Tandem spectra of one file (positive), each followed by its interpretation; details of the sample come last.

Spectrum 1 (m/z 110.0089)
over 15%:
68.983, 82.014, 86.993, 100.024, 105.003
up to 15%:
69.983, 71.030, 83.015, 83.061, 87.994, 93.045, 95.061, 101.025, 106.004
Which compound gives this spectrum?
Likely magnesium adduct ion: MgC3H4NO2+. Confidence 0.96. RT = 17 s

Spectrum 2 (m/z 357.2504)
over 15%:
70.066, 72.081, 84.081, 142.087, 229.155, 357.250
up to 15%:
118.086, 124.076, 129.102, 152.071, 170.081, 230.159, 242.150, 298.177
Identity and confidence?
Best ion formula, uncertain: C17H33N4O4+. The call may need more than this one scan. Confidence 0.65. RT = 19 s.
Peaks: m/z 70.066 C4H8N+; m/z 72.081 C4H10N+; m/z 84.081 C5H10N+; m/z 118.086 C5H12NO2+; m/z 124.076 C7H10NO+; m/z 129.102 C6H13N2O+; m/z 142.087 C7H12NO2+; m/z 152.071 C8H10NO2+; m/z 170.081 C8H12NO3+ loss of C9H21N3O; m/z 229.155 C11H21N2O3+ loss of C6H12N2O; m/z 242.150 C11H20N3O3+ loss of C6H13NO; m/z 298.177 C14H24N3O4+ loss of C3H9N; m/z 357.250 C17H33N4O4+ precursor

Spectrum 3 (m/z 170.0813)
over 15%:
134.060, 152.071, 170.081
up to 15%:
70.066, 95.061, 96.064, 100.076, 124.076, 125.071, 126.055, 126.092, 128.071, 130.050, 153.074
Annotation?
[M+H]+ of C8H11NO3; best candidate, uncertain: pyridoxine, Cc1ncc(CO)c(CO)c1O. Confidence 0.70. RT = 20 s.
Peaks: m/z 70.066 C4H8N+ loss of C4H4O3; m/z 100.076 C5H10NO+ loss of C3H2O2; m/z 128.071 C6H10NO2+ loss of C2H2O; m/z 134.060 C8H8NO+ loss of 2 H2O; m/z 152.071 C8H10NO2+ loss of H2O; m/z 170.081 C8H12NO3+ precursor
Ranked candidates for C8H11NO3 [M+H]+: pyridoxine, Cc1ncc(CO)c(CO)c1O 0.70; none of these 0.30

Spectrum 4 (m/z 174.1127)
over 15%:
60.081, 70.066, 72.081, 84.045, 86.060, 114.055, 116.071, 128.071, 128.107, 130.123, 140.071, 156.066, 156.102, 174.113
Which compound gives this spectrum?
Ion C8H16NO3+, likely [M+H]+ of C8H15NO3; structure open. Confidence 0.93. RT = 20 s.
Peaks: m/z 60.081 C3H10N+ loss of C5H6O3; m/z 70.066 C4H8N+ loss of C4H8O3; m/z 72.081 C4H10N+ loss of C4H6O3; m/z 84.045 C4H6NO+ loss of C4H10O2; m/z 86.060 C4H8NO+ loss of C4H8O2; m/z 114.055 C5H8NO2+ loss of C3H8O; m/z 116.071 C5H10NO2+ loss of C3H6O; m/z 128.071 C6H10NO2+ loss of C2H6O; m/z 128.107 C7H14NO+ loss of CH2O2; m/z 130.123 C7H16NO+ loss of CO2; m/z 140.071 C7H10NO2+ loss of CH6O; m/z 156.102 C8H14NO2+ loss of H2O; m/z 174.113 C8H16NO3+ precursor

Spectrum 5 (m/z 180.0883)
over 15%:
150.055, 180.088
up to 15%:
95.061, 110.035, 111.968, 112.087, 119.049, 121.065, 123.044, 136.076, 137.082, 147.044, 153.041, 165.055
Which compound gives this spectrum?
Best ion formula, uncertain: C7H10N5O+. The call may need more than this one scan. RT = 23 s

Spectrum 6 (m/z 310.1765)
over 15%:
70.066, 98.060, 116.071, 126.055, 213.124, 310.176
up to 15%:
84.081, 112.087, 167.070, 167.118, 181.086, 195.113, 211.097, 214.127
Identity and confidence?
[M+H]+ of C15H23N3O4; probably Pro-Pro-Pro, O=C(O)C1CCCN1C(=O)C1CCCN1C(=O)C1CCCN1 or a near isomer. Class: Polypeptides. Confidence 0.76. RT = 24 s.
Peaks: m/z 70.066 C4H8N+; m/z 84.081 C5H10N+; m/z 98.060 C5H8NO+; m/z 112.087 C5H10N3+ loss of C10H14O4; m/z 116.071 C5H10NO2+ loss of C10H14N2O2; m/z 126.055 C6H8NO2+ loss of C9H16N2O2; m/z 167.070 C9H11O3+ loss of C6H13N3O; m/z 167.118 C9H15N2O+ loss of C6H9NO3; m/z 181.086 C10H13O3+ loss of C5H11N3O; m/z 195.113 C10H15N2O2+ loss of C5H9NO2; m/z 211.097 C11H15O4+ loss of C4H9N3; m/z 213.124 C10H17N2O3+ loss of C5H7NO; m/z 310.176 C15H24N3O4+ precursor
Ranked candidates for C15H23N3O4 [M+H]+: Pro-Pro-Pro, O=C(O)C1CCCN1C(=O)C1CCCN1C(=O)C1CCCN1 0.76; none of these 0.24

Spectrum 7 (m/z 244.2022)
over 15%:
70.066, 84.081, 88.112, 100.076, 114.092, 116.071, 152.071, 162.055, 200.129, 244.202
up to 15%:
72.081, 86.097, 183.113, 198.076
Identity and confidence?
Ion C12H26N3O2+, likely [M+H]+ of C12H25N3O2; structure open. Class: Carboxylic acids and derivatives. A better scan would help confirm this. Confidence 0.89. RT = 24 s.
Peaks: m/z 70.066 C4H8N+ loss of C8H18N2O2; m/z 72.081 C4H10N+ loss of C8H16N2O2; m/z 84.081 C5H10N+ loss of C7H16N2O2; m/z 86.097 C5H12N+ loss of C7H14N2O2; m/z 88.112 C5H14N+ loss of C7H12N2O2; m/z 100.076 C5H10NO+ loss of C7H16N2O; m/z 114.092 C6H12NO+ loss of C6H14N2O; m/z 116.071 C5H10NO2+ loss of C7H16N2; m/z 244.202 C12H26N3O2+ precursor
Ranked candidates for C12H25N3O2 [M+H]+: CCC(=O)NCCCCNCCCNC(C)=O (in silico) 0.10; CCC(=O)NCCCNCCCCNC(C)=O (in silico) 0.04; none of these 0.86

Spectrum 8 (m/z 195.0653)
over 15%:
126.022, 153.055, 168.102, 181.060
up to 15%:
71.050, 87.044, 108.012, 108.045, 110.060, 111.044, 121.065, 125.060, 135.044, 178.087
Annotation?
Composition C10H11O4+; not identified further. A better scan would help confirm this. Some main peaks are unassigned, so the spectrum may be mixed. RT = 25 s

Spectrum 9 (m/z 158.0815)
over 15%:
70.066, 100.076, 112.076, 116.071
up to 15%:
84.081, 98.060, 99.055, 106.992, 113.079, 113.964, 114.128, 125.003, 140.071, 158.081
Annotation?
[M+H]+ of C7H11NO3, probably N-acetylproline, CC(=O)N1CCCC1C(=O)O. Confidence 0.71. RT = 26 s.
Peaks: m/z 70.066 C4H8N+ pyrrolinium (proline/pyrrolidine immonium); m/z 98.060 C5H8NO+ loss of C2H4O2; m/z 100.076 C5H10NO+ loss of C2H2O2; m/z 112.076 C6H10NO+ loss of CH2O2; m/z 116.071 C5H10NO2+ loss of C2H2O; m/z 140.071 C7H10NO2+ loss of H2O; m/z 158.081 C7H12NO3+ precursor
Ranked candidates for C7H11NO3 [M+H]+: N-acetylproline, CC(=O)N1CCCC1C(=O)O 0.71; none of these 0.29

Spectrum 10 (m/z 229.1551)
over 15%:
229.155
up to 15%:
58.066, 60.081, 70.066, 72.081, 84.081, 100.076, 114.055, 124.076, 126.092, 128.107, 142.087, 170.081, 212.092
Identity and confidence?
[M]+ of C11H21N2O3; best candidate, uncertain: Tmap, CC(C(=O)N1CCCC1C(=O)[O-])[N+](C)(C)C. Class: Carboxylic acids and derivatives. Confidence 0.68. RT = 27 s.
Peaks: m/z 58.066 C3H8N+ loss of C8H13NO3; m/z 60.081 C3H10N+ loss of C8H11NO3; m/z 70.066 C4H8N+ loss of C7H13NO3; m/z 72.081 C4H10N+ loss of C7H11NO3; m/z 84.081 C5H10N+ loss of C6H11NO3; m/z 100.076 C5H10NO+ loss of C6H11NO2; m/z 114.055 C5H8NO2+ loss of C6H13NO; m/z 124.076 C7H10NO+ loss of C4H11NO2; m/z 126.092 C7H12NO+ loss of C4H9NO2; m/z 128.107 C7H14NO+ loss of C4H7NO2; m/z 142.087 C7H12NO2+ loss of C4H9NO; m/z 170.081 C8H12NO3+ loss of C3H9N; m/z 229.155 C11H21N2O3+ precursor
Ranked candidates for C11H20N2O3 [M]+: Tmap, CC(C(=O)N1CCCC1C(=O)[O-])[N+](C)(C)C 0.68; none of these 0.32

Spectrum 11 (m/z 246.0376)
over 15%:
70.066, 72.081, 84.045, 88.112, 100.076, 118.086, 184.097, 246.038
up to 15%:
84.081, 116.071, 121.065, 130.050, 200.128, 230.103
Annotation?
Small ions: 121.065 C8H9O+, 84.045 C4H6NO+. No formula scored well. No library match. RT = 27 s

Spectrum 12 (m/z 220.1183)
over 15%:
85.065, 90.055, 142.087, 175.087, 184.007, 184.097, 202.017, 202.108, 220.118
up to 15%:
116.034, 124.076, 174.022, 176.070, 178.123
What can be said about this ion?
[M+H]+ of C9H17NO5; best candidate, uncertain: pantothenic acid, CC(C)(CO)C(O)C(=O)NCCC(=O)O. Confidence 0.58. RT = 27 s.
Peaks: m/z 85.065 C5H9O+ loss of C4H9NO4; m/z 90.055 C3H8NO2+ loss of C6H10O3; m/z 116.034 C4H6NO3+ loss of C5H12O2; m/z 124.076 C7H10NO+ loss of C2H8O4; m/z 142.087 C7H12NO2+ loss of C2H6O3; m/z 184.097 C9H14NO3+ loss of 2 H2O; m/z 202.108 C9H16NO4+ loss of H2O; m/z 220.118 C9H18NO5+ precursor
Ranked candidates for C9H17NO5 [M+H]+: pantothenic acid, CC(C)(CO)C(O)C(=O)NCCC(=O)O 0.58; COC(=O)CNC(=O)C(O)C(C)(C)CO 0.03; none of these 0.39

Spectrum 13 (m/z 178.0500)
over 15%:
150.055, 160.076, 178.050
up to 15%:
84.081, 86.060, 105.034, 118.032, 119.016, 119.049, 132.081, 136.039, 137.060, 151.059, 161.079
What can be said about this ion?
Ion C9H8NO3+, likely [M+H]+ of C9H7NO3; structure open. Confidence 0.84. RT = 29 s.
Peaks: m/z 105.034 C7H5O+ loss of C2H3NO2; m/z 150.055 C8H8NO2+ loss of CO; m/z 178.050 C9H8NO3+ precursor

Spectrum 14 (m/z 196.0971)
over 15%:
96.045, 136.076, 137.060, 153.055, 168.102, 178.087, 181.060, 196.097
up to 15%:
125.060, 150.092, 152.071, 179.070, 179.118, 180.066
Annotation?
Ion C10H14NO3+, likely [M+H]+ of C10H13NO3; structure open. Confidence 0.85. RT = 29 s.
Peaks: m/z 96.045 C5H6NO+ loss of C5H8O2; m/z 125.060 C7H9O2+ loss of C3H5NO; m/z 136.076 C8H10NO+ loss of C2H4O2; m/z 137.060 C8H9O2+ loss of C2H5NO; m/z 150.092 C9H12NO+ loss of CH2O2; m/z 152.071 C8H10NO2+ loss of C2H4O; m/z 153.055 C8H9O3+ loss of C2H5N; m/z 168.102 C9H14NO2+ loss of CO; m/z 178.087 C10H12NO2+ loss of H2O; m/z 179.070 C10H11O3+ loss of NH3; m/z 180.066 C9H10NO3+ loss of CH4; m/z 196.097 C10H14NO3+ precursor
Ranked candidates for C10H13NO3 [M+H]+: N-Acetyldopamine, CC(=O)NCCc1ccc(O)c(O)c1 0.15; Luteoethanone B, COC1=CC(C(C)=O)=CN(C)C12CO2 0.04; none of these 0.81

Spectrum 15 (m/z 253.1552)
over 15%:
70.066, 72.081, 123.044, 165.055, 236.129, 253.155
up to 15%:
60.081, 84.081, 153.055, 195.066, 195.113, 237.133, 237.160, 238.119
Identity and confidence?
[M+H]+ of C13H20N2O3, probably N-(4-aminobutyl)-3-(3,4-dihydroxyphenyl)propanimidic acid, NCCCCNC(=O)CCc1ccc(O)c(O)c1. Class: Phenols. Confidence 0.71. RT = 30 s.
Peaks: m/z 60.081 C3H10N+ loss of C10H11NO3; m/z 70.066 C4H8N+ loss of C9H13NO3; m/z 72.081 C4H10N+ (*CCCCN); m/z 84.081 C5H10N+ loss of C8H11NO3; m/z 123.044 C7H7O2+ (*Cc1ccc(O)c(O)c1); m/z 153.055 C8H9O3+ loss of C5H12N2; m/z 165.055 C9H9O3+ (*C(=O)CCc1ccc(O)c(O)c1); m/z 195.113 C10H15N2O2+ loss of C3H6O; m/z 236.129 C13H18NO3+ loss of NH3; m/z 253.155 C13H21N2O3+ precursor
Ranked candidates for C13H20N2O3 [M+H]+: N-(4-aminobutyl)-3-(3,4-dihydroxyphenyl)propanimidic acid, NCCCCNC(=O)CCc1ccc(O)c(O)c1 0.71; none of these 0.29

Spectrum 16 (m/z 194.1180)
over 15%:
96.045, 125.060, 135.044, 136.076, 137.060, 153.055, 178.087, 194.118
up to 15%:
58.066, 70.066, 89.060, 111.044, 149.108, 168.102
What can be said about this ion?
Ion C11H16NO2+, likely [M+H]+ of C11H15NO2; structure open. Confidence 0.81. RT = 31 s.
Peaks: m/z 58.066 C3H8N+ loss of C8H8O2; m/z 70.066 C4H8N+ loss of C7H8O2; m/z 96.045 C5H6NO+ loss of C6H10O; m/z 111.044 C6H7O2+ loss of C5H9N; m/z 125.060 C7H9O2+ loss of C4H7N; m/z 135.044 C8H7O2+ loss of C3H9N; m/z 136.076 C8H10NO+ loss of C3H6O; m/z 137.060 C8H9O2+ loss of C3H7N; m/z 168.102 C9H14NO2+ loss of C2H2; m/z 178.087 C10H12NO2+ loss of CH4; m/z 194.118 C11H16NO2+ precursor

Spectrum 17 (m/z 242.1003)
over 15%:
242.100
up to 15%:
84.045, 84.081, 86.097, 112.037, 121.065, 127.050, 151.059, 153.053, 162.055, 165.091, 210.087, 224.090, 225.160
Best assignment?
[M+Na]+ of C9H17NO5; probably pantothenic acid, CC(C)(CO)C(O)C(=O)NCCC(=O)O or a near isomer. Confidence 0.77. RT = 31 s.
Peaks: m/z 84.045 C4H6NO+ loss of C5H11NaO4; m/z 84.081 C5H10N+ loss of C4H7NaO5; m/z 86.097 C5H12N+ loss of C4H5NaO5; m/z 112.037 C3H7NNaO2+ loss of C6H10O3; m/z 121.065 C8H9O+ loss of CH8NNaO4; m/z 153.053 C6H10NaO3+ loss of C3H7NO2; m/z 224.090 C9H15NNaO4+ loss of H2O; m/z 242.100 C9H17NNaO5+ precursor
Ranked candidates for C9H17NO5 [M+Na]+: pantothenic acid, CC(C)(CO)C(O)C(=O)NCCC(=O)O 0.48; 2-[(2,4-dihydroxy-3,3-dimethylbutanoyl)amino]propanoic acid, CC(NC(=O)C(O)C(C)(C)CO)C(=O)O 0.04; none of these 0.48

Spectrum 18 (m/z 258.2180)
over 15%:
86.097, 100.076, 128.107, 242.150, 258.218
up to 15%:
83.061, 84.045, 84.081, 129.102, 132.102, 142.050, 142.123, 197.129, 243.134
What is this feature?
Ion C13H28N3O2+, likely [M+H]+ of C13H27N3O2; structure open. Confidence 0.88. RT = 31 s.
Peaks: m/z 83.061 C4H7N2+ loss of C9H21NO2; m/z 84.045 C4H6NO+ loss of C9H22N2O; m/z 84.081 C5H10N+ loss of C8H18N2O2; m/z 86.097 C5H12N+ loss of C8H16N2O2; m/z 100.076 C5H10NO+ loss of C8H18N2O; m/z 128.107 C7H14NO+ loss of C6H14N2O; m/z 129.102 C6H13N2O+ loss of C7H15NO; m/z 132.102 C6H14NO2+ loss of C7H14N2; m/z 142.123 C8H16NO+ loss of C5H12N2O; m/z 258.218 C13H28N3O2+ precursor
Ranked candidates for C13H27N3O2 [M+H]+: CCCC(=O)NCCCCNCCCNC(C)=O (in silico) 0.12; CCCC(=O)NCCCNCCCCNC(C)=O (in silico) 0.05; none of these 0.83

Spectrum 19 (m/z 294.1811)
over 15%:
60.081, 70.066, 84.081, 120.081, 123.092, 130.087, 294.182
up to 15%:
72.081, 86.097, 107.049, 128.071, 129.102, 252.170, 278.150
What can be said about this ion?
Best ion formula, uncertain: C15H24N3O3+. A better scan would help confirm this. Confidence 0.73. RT = 32 s.
Peaks: m/z 60.081 C3H10N+; m/z 70.066 C4H8N+; m/z 72.081 C4H10N+; m/z 84.081 C5H10N+; m/z 86.097 C5H12N+; m/z 107.049 C7H7O+ loss of C8H17N3O2; m/z 120.081 C8H10N+ loss of C7H14N2O3; m/z 123.092 C7H11N2+ loss of C8H13NO3; m/z 128.071 C6H10NO2+ loss of C9H14N2O; m/z 129.102 C6H13N2O+ loss of C9H11NO2; m/z 130.087 C6H12NO2+ loss of C9H12N2O; m/z 252.170 C13H22N3O2+ loss of C2H2O; m/z 278.150 C14H20N3O3+ loss of CH4; m/z 294.182 C15H24N3O3+ precursor
Ranked candidates for C15H23N3O3 [M+H]+: Lysylphenylalanine, NCCCCC(N)C(=O)NC(Cc1ccccc1)C(=O)O 0.08; phenylalanyllysine, NCCCCC(NC(=O)C(N)Cc1ccccc1)C(=O)O 0.08; none of these 0.84

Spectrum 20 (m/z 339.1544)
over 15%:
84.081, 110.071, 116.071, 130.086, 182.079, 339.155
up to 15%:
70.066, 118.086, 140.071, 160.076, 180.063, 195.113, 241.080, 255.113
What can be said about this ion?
Best ion formula, uncertain: C16H23N2O6+. A better scan would help confirm this. Confidence 0.69. RT = 32 s.
Peaks: m/z 70.066 C4H8N+; m/z 84.081 C5H10N+; m/z 116.071 C5H10NO2+; m/z 118.086 C5H12NO2+; m/z 130.086 C6H12NO2+; m/z 140.071 C7H10NO2+ loss of C9H13NO4; m/z 160.076 C10H10NO+ loss of C6H13NO5; m/z 195.113 C10H15N2O2+ loss of C6H8O4; m/z 255.113 C15H15N2O2+ loss of CH8O4; m/z 339.155 C16H23N2O6+ precursor

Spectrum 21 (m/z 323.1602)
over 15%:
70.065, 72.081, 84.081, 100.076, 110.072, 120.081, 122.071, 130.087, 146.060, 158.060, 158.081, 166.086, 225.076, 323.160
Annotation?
Best ion formula, uncertain: C16H23N2O5+. Confidence 0.69. RT = 32 s.
Peaks: m/z 70.065 C4H8N+; m/z 72.081 C4H10N+; m/z 84.081 C5H10N+; m/z 100.076 C5H10NO+; m/z 120.081 C8H10N+; m/z 130.087 C6H12NO2+ loss of C10H11NO3; m/z 146.060 C9H8NO+ loss of C7H15NO4; m/z 158.060 C10H8NO+ loss of C6H15NO4; m/z 158.081 C7H12NO3+ loss of C9H11NO2; m/z 166.086 C9H12NO2+ loss of C7H11NO3; m/z 225.076 C11H13O5+ loss of C5H10N2; m/z 323.160 C16H23N2O5+ precursor

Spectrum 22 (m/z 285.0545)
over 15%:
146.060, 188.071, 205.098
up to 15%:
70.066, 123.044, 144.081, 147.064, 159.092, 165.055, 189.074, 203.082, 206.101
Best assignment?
[M+H]+ of C11H12N2O5S, probably 3-(1H-indol-3-yl)-2-(sulfoamino)propanoic acid, O=C(O)C(Cc1c[nH]c2ccccc12)NS(=O)(=O)O. Confidence 0.71. RT = 33 s.
Peaks: m/z 146.060 C9H8NO+ loss of C2H5NO4S; m/z 159.092 C10H11N2+ tryptophan immonium; m/z 188.071 C11H10NO2+ (*C(Cc1c[nH]c2ccccc12)C(=O)O); m/z 205.098 C11H13N2O2+ (*NC(Cc1c[nH]c2ccccc12)C(=O)O)
Ranked candidates for C11H12N2O5S [M+H]+: 3-(1H-indol-3-yl)-2-(sulfoamino)propanoic acid, O=C(O)C(Cc1c[nH]c2ccccc12)NS(=O)(=O)O 0.71; none of these 0.29

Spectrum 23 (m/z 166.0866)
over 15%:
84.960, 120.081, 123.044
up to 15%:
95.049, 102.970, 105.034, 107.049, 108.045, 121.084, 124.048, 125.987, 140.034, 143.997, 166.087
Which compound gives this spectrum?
[M+H]+ of C9H11NO2; best candidate, uncertain: Phenylalanine, NC(Cc1ccccc1)C(=O)O. Some main peaks are unassigned, so the spectrum may be mixed. RT = 36 s

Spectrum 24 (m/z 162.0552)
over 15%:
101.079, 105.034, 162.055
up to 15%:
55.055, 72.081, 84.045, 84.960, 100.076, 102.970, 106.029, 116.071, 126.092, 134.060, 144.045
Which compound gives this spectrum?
Composition C9H8NO2+; not identified further. Confidence 0.95. RT = 36 s.
Peaks: m/z 105.034 C7H5O+ loss of C2H3NO; m/z 134.060 C8H8NO+ loss of CO; m/z 144.045 C9H6NO+ loss of H2O; m/z 162.055 C9H8NO2+ precursor
Ranked candidates: Hippuric acid, O=C(O)CNC(=O)c1ccccc1 as [M+H-H2O]+ 0.30; 2-phenyloxazol-5(4H)-one, O=C1CN=C(c2ccccc2)O1 as [M+H]+ 0.07; none of these 0.63

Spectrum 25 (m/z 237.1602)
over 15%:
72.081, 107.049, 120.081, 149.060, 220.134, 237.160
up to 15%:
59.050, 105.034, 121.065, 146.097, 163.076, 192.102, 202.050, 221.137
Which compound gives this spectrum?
[M+H]+ of C13H20N2O2; best candidate, uncertain: N-(4-aminobutyl)-3-(4-hydroxyphenyl)propanimidic acid, NCCCCNC(=O)CCc1ccc(O)cc1. Confidence 0.53. RT = 36 s.
Peaks: m/z 59.050 C3H7O+ loss of C10H14N2O; m/z 72.081 C4H10N+ loss of C9H11NO2; m/z 105.034 C7H5O+ loss of C6H16N2O; m/z 107.049 C7H7O+ loss of C6H14N2O; m/z 120.081 C8H10N+ loss of C5H11NO2; m/z 121.065 C8H9O+ loss of C5H12N2O; m/z 146.097 C10H12N+ loss of C3H9NO2; m/z 149.060 C9H9O2+ loss of C4H12N2; m/z 163.076 C10H11O2+ loss of C3H10N2; m/z 192.102 C11H14NO2+ loss of C2H7N; m/z 220.134 C13H18NO2+ loss of NH3; m/z 237.160 C13H21N2O2+ precursor
Ranked candidates for C13H20N2O2 [M+H]+: N-(4-aminobutyl)-3-(4-hydroxyphenyl)propanimidic acid, NCCCCNC(=O)CCc1ccc(O)cc1 0.53; N-(4-aminobutyl)-3-(2-hydroxyphenyl)propanamide, NCCCCNC(=O)CCc1ccccc1O 0.09; none of these 0.38

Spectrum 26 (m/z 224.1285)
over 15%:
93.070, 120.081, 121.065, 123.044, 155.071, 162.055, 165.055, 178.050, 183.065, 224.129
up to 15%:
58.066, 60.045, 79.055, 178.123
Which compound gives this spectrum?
Composition C12H18NO3+; not identified further. A better scan would help confirm this. Confidence 0.97. RT = 37 s.
Peaks: m/z 58.066 C3H8N+ loss of C9H10O3; m/z 60.045 C2H6NO+ loss of C10H12O2; m/z 79.055 C6H7+ loss of C6H11NO3; m/z 93.070 C7H9+ loss of C5H9NO3; m/z 120.081 C8H10N+ loss of C4H8O3; m/z 121.065 C8H9O+ loss of C4H9NO2; m/z 123.044 C7H7O2+ loss of C5H11NO; m/z 155.071 C8H11O3+ loss of C4H7N; m/z 162.055 C9H8NO2+ loss of C3H10O; m/z 165.055 C9H9O3+ loss of C3H9N; m/z 178.123 C11H16NO+ loss of CH2O2; m/z 224.129 C12H18NO3+ precursor

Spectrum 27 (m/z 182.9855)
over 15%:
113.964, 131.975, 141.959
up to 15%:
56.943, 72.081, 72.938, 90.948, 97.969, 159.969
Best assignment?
Likely inorganic or metal-containing ion. Confidence 0.80. RT = 37 s

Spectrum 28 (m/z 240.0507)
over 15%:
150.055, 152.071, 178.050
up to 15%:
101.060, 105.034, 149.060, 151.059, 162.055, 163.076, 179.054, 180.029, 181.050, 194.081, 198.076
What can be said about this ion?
Ion C10H10NO6+, likely [M+H]+ of C10H9NO6; structure open. Confidence 0.84. RT = 38 s.
Peaks: m/z 105.034 C7H5O+ loss of C3H5NO5; m/z 149.060 C9H9O2+ loss of CHNO4; m/z 150.055 C8H8NO2+ loss of C2H2O4; m/z 152.071 C8H10NO2+ loss of C2O4; m/z 162.055 C9H8NO2+ loss of CH2O4; m/z 178.050 C9H8NO3+ loss of CH2O3; m/z 180.029 C8H6NO4+ loss of C2H4O2; m/z 181.050 C9H9O4+ loss of CHNO2

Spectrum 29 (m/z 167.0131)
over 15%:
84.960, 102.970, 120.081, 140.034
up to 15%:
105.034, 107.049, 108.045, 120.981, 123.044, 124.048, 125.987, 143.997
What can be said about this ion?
Likely calcium adduct ion: CaC5H7N2O2+. Confidence 0.86. RT = 38 s

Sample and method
Species: Mus musculus
MS platform: Q Exactive
Study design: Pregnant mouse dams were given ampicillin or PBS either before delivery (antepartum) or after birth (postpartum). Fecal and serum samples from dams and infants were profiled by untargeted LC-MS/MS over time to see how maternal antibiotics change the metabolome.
Material: feces
Method: C18 positive mode DDA Q Exactive
Project: Maternal Infant Mouse Antibiotics
Keywords: antibiotics, milk
